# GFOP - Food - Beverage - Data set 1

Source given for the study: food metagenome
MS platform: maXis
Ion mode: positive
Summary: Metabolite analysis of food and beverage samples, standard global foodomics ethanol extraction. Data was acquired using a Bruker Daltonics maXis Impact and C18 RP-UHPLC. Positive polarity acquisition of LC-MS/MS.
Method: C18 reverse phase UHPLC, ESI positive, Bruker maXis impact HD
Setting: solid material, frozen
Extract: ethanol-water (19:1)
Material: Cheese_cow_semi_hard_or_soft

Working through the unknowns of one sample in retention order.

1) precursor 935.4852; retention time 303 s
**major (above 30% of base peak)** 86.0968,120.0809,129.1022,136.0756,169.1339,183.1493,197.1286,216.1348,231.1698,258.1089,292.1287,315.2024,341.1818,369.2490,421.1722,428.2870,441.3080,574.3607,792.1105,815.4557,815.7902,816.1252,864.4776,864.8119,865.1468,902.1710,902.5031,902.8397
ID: By mass alone: 169.1339 C9H17N2O+, 136.0756 C8H10NO+, 129.1022 C6H13N2O+, 120.0809 C8H10N+, 86.0968 C5H12N+.

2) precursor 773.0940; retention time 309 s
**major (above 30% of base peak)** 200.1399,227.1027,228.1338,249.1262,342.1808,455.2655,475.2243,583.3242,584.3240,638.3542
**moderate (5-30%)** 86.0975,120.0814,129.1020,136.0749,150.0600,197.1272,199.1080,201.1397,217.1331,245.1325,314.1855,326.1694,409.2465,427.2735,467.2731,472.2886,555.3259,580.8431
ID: By mass alone: 129.1020 C6H13N2O+.

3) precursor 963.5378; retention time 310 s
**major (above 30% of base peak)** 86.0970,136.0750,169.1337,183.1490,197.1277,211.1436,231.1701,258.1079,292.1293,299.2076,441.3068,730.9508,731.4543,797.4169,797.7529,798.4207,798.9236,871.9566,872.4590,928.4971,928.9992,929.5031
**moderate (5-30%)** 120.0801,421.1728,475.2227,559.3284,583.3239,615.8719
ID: Precursor loses H2O + NH3 to 928.4971. By mass alone: 169.1337 C9H17N2O+, 120.0801 C8H10N+, 86.0970 C5H12N+.

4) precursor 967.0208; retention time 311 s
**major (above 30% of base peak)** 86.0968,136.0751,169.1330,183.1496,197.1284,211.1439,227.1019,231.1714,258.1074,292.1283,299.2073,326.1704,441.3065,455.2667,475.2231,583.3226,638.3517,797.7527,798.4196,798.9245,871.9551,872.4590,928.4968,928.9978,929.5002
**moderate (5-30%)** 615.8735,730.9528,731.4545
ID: By mass alone: 86.0968 C5H12N+.

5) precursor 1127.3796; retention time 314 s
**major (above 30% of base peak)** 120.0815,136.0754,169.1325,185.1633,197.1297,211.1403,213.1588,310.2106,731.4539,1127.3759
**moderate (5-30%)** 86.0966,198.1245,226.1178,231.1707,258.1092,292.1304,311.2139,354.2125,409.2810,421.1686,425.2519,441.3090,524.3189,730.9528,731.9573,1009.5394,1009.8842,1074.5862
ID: By mass alone: 136.0754 C8H10NO+, 86.0966 C5H12N+.

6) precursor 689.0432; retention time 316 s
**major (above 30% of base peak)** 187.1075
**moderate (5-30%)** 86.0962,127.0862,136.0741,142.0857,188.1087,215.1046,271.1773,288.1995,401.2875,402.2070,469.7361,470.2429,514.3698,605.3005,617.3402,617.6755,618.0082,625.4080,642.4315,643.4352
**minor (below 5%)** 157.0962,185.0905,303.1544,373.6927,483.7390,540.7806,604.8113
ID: By mass alone: 127.0862 C6H11N2O+, 86.0962 C5H12N+.

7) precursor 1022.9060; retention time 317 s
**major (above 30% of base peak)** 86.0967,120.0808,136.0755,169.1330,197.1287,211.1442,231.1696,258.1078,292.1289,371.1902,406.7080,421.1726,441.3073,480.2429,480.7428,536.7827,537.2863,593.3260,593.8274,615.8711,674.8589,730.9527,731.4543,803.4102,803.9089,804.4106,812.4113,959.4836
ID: By mass alone: 136.0755 C8H10NO+, 120.0808 C8H10N+, 86.0967 C5H12N+.

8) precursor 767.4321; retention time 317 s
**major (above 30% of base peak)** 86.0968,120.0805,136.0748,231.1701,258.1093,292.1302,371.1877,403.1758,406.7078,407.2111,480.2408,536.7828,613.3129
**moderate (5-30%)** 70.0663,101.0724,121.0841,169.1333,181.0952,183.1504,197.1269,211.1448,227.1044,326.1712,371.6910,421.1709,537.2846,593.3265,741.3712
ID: By mass alone: 169.1333 C9H17N2O+, 120.0805 C8H10N+, 86.0968 C5H12N+.

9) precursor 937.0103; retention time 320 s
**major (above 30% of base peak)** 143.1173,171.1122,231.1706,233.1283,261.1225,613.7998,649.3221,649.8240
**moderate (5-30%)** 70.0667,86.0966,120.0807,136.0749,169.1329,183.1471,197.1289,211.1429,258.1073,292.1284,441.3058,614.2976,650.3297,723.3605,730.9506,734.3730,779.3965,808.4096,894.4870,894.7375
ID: By mass alone: 120.0807 C8H10N+, 86.0966 C5H12N+.

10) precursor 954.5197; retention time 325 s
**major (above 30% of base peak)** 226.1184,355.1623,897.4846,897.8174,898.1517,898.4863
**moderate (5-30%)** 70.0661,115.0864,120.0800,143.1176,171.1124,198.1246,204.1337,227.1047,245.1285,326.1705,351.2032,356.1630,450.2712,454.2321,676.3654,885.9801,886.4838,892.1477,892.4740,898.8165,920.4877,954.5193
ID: By mass alone: 171.1124 C8H15N2O2+, 143.1176 C7H15N2O+, 120.0800 C8H10N+, 115.0864 C5H11N2O+.

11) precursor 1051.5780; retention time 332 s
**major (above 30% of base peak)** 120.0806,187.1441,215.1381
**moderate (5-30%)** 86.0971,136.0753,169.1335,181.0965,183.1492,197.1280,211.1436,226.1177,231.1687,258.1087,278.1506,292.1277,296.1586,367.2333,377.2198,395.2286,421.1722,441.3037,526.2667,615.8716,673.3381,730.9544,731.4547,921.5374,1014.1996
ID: By mass alone: 169.1335 C9H17N2O+, 136.0753 C8H10NO+, 120.0806 C8H10N+.

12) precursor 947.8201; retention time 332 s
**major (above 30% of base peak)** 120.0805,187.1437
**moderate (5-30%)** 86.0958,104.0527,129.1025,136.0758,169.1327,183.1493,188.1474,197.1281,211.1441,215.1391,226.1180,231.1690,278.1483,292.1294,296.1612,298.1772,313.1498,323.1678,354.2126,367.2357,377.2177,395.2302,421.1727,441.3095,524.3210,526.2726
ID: By mass alone: 136.0758 C8H10NO+, 129.1025 C6H13N2O+, 120.0805 C8H10N+, 86.0958 C5H12N+.

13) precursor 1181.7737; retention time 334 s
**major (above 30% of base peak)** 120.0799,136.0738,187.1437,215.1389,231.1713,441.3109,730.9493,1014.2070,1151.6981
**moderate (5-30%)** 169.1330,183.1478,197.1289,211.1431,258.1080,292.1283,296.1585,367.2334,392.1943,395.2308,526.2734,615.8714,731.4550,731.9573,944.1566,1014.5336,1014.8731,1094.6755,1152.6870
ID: By mass alone: 120.0799 C8H10N+.

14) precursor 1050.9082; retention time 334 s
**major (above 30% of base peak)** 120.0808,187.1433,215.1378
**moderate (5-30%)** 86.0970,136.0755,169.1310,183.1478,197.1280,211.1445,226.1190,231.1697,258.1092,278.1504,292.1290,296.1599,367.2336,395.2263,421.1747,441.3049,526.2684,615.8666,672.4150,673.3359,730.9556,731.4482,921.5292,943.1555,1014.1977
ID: By mass alone: 136.0755 C8H10NO+, 120.0808 C8H10N+.

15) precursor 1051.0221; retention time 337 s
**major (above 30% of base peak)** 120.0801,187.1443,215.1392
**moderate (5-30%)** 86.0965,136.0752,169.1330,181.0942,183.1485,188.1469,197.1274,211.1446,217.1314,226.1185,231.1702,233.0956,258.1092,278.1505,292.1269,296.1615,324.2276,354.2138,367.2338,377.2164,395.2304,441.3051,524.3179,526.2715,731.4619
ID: By mass alone: 169.1330 C9H17N2O+, 136.0752 C8H10NO+, 120.0801 C8H10N+, 86.0965 C5H12N+.

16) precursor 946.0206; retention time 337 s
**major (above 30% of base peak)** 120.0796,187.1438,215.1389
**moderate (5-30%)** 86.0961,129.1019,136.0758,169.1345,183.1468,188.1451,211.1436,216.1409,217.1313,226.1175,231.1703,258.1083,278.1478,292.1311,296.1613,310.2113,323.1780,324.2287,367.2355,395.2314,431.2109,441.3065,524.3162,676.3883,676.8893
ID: By mass alone: 136.0758 C8H10NO+, 129.1019 C6H13N2O+, 86.0961 C5H12N+.

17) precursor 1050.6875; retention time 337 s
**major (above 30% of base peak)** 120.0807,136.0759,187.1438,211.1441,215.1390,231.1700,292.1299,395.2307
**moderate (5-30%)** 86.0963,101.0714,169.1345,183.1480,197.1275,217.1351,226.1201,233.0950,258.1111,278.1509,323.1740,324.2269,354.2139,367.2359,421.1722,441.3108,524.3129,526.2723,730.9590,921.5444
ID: By mass alone: 136.0759 C8H10NO+, 120.0807 C8H10N+, 101.0714 C4H9N2O+, 86.0963 C5H12N+.

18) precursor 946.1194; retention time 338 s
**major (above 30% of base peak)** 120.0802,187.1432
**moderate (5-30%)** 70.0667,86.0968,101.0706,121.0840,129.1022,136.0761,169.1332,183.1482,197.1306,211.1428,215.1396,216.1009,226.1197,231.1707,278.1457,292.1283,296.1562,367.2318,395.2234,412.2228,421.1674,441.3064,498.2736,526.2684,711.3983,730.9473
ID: By mass alone: 169.1332 C9H17N2O+, 136.0761 C8H10NO+, 129.1022 C6H13N2O+, 120.0802 C8H10N+, 101.0706 C4H9N2O+, 86.0968 C5H12N+.

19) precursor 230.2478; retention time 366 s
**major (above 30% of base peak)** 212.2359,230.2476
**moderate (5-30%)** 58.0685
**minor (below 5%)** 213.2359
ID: C14H32NO+; most likely C14H31NO as [M+H]+. No structure assigned.
Ranked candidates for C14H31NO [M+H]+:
- 0.23 12-(dimethylamino)dodecan-6-ol, CCCCCC(O)CCCCCCN(C)C
- 0.04 CCCCCCCCC(CN(C)C)C(C)O (in silico)
- 0.73 not listed
Peak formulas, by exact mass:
- 212.2359 C14H30N+ (H2O lost)
- 230.2476 precursor

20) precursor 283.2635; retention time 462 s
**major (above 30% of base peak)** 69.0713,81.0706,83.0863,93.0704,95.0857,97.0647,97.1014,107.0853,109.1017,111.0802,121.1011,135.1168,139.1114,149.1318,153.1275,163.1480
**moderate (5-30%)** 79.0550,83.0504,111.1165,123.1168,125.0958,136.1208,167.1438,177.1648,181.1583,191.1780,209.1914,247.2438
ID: C18H35O2+; most likely C18H34O2 as [M+H]+. No structure assigned.
Peak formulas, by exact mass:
- 79.0550 C6H7+
- 81.0706 C6H9+
- 83.0863 C6H11+
- 93.0704 C7H9+ (C11H26O2 lost)
- 95.0857 C7H11+ (C11H24O2 lost)
- 97.0647 C6H9O+ (C12H26O lost)
- 97.1014 C7H13+ (C11H22O2 lost)
- 107.0853 C8H11+ (C10H24O2 lost)
- 109.1017 C8H13+ (C10H22O2 lost)
- 111.0802 C7H11O+ (C11H24O lost)
- 111.1165 C8H15+ (C10H20O2 lost)
- 121.1011 C9H13+ (C9H22O2 lost)
- 123.1168 C9H15+ (C9H20O2 lost)
- 125.0958 C8H13O+ (C10H22O lost)
- 135.1168 C10H15+ (C8H20O2 lost)
- 139.1114 C9H15O+ (C9H20O lost)
- 149.1318 C11H17+ (C7H18O2 lost)
- 153.1275 C10H17O+ (C8H18O lost)
- 181.1583 C12H21O+ (C6H14O lost)
